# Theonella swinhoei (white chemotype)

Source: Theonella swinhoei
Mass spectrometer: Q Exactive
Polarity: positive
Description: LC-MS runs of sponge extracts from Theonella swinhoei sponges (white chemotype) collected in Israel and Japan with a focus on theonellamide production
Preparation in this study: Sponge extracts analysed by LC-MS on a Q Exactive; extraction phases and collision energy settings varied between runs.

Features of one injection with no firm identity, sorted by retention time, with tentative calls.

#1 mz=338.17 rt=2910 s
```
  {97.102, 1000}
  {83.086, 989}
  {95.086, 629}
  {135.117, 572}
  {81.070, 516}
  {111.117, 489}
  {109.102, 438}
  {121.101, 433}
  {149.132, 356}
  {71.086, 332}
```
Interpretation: Fragments with one fitting formula: 149.132 C11H17+, 135.117 C10H15+, 121.101 C9H13+, 111.117 C8H15+, 109.102 C8H13+, 97.102 C7H13+, 95.086 C7H11+, 83.086 C6H11+, 81.070 C6H9+, 71.086 C5H11+. Formula: undetermined. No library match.

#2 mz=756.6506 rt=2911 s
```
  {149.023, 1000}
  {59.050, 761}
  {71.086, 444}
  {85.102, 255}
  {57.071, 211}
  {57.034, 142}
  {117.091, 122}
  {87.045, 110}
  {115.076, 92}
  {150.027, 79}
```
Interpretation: Fragments with one fitting formula: 115.076 C6H11O2+, 87.045 C4H7O2+, 85.102 C6H13+, 71.086 C5H11+, 59.050 C3H7O+, 57.071 C4H9+, 57.034 C3H5O+. Formula: undetermined. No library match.

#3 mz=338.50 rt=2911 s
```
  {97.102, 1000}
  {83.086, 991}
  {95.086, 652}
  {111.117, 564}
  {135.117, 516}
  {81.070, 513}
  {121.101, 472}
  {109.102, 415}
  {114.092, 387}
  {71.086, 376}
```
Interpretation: Fragments with one fitting formula: 135.117 C10H15+, 121.101 C9H13+, 114.092 C6H12NO+, 111.117 C8H15+, 109.102 C8H13+, 97.102 C7H13+, 95.086 C7H11+, 83.086 C6H11+, 81.070 C6H9+, 71.086 C5H11+. Formula: undetermined. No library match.

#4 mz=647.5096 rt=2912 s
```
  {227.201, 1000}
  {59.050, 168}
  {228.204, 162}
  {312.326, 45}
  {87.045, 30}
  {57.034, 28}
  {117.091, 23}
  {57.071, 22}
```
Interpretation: Fragments with one fitting formula: 59.050 C3H7O+. Formula: undetermined. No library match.

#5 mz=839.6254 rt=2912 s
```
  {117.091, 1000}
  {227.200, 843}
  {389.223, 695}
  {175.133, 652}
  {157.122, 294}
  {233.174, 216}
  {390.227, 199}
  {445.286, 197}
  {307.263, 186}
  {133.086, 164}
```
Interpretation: Fragments with one fitting formula: 117.091 C6H13O2+. Formula: undetermined. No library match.

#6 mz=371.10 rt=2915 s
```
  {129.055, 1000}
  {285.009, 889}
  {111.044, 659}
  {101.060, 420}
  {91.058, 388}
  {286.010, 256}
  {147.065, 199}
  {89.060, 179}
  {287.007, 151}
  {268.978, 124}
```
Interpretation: Fragments with one fitting formula: 111.044 C6H7O2+, 101.060 C5H9O2+, 89.060 C4H9O2+. Often a marker: 89.060 (polyethylene glycol unit); isomers are possible. Formula: undetermined. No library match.

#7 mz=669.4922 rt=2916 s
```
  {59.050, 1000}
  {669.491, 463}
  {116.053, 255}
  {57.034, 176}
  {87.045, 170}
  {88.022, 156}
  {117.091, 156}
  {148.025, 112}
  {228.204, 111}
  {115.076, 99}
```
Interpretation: Fragments with one fitting formula: 117.091 C6H13O2+, 115.076 C6H11O2+, 87.045 C4H7O2+, 59.050 C3H7O+, 57.034 C3H5O+. Formula: undetermined. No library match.

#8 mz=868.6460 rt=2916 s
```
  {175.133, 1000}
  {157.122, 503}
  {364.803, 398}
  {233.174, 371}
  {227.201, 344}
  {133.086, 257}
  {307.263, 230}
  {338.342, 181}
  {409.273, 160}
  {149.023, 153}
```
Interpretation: Formula: undetermined. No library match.
